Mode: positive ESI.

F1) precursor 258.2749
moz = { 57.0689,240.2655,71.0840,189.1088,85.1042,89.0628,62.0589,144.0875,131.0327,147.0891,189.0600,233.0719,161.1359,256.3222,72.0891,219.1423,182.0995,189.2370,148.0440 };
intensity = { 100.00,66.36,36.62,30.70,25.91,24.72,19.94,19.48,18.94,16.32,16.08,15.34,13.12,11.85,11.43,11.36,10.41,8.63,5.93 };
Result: Losses from the precursor: H2O to 240.2655. Small ions: 57.0689 C4H9+. No confident formula. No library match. It comes off at 2.3 min.

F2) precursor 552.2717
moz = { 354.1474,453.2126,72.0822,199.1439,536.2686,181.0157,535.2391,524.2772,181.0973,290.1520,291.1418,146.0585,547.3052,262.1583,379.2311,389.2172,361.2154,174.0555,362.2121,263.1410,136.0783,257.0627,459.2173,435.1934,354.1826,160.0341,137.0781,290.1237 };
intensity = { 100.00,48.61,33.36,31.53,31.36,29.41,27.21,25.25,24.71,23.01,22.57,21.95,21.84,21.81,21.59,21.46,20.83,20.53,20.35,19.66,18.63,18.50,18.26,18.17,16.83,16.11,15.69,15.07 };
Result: Losses from the precursor: CO to 524.2772. Small ions: 72.0822 C4H10N+. No confident formula. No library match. It comes off at 1.9 min.

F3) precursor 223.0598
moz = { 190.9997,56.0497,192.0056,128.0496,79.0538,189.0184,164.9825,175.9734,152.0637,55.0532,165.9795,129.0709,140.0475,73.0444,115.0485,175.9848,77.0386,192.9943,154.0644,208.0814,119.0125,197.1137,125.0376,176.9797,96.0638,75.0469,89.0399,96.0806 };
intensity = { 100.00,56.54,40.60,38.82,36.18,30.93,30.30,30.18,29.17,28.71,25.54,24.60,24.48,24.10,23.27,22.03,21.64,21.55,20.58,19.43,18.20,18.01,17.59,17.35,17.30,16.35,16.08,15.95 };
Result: Small ions: 128.0496 C9H6N+, 77.0386 C6H5+, 56.0497 C3H6N+, 55.0532 C4H7+. No confident formula. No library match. It comes off at 1.9 min.

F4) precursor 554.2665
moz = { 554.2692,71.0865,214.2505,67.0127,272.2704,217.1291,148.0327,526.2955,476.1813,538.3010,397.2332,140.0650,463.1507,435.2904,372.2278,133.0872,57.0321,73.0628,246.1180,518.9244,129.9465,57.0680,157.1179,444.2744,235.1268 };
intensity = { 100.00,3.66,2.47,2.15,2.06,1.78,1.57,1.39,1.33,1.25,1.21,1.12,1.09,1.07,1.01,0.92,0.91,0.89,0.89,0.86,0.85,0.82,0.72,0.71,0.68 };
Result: Small ions: 71.0865 C5H11+, 57.0321 C3H5O+. No confident formula. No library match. It comes off at 2.2 min.

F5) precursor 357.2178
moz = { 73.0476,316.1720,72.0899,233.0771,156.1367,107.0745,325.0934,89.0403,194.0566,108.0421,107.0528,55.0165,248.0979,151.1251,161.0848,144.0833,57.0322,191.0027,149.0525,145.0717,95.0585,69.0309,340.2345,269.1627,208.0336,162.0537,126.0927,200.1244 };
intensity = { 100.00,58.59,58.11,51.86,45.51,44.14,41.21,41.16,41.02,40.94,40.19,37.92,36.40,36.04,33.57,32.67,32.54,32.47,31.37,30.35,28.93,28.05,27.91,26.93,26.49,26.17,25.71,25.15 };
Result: Small ions: 57.0322 C3H5O+, 55.0165 C3H3O+. No confident formula. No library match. It comes off at 1.8 min.

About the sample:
Species: Antarctic bacteria
Instrument: Agilent QTOF
Preparation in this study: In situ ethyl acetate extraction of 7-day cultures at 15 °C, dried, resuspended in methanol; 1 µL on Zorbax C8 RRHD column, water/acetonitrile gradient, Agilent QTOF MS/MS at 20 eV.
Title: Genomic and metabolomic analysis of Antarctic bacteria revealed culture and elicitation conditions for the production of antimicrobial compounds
